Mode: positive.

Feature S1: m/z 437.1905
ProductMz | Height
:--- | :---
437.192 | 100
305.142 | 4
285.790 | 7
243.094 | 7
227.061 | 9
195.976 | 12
Ion formula probably C24H30NaO6+. A better scan would help confirm this. Eluted at 5.2 min.

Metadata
Species: Homo sapiens
Acquired on: maXis
Clinical group: transplant recipients, chronic illness
Extract: methanol 100%
Time: lab visit
Method: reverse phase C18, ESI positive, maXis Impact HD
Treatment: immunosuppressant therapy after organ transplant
Side: Left
Material: axilla skin swab
Study: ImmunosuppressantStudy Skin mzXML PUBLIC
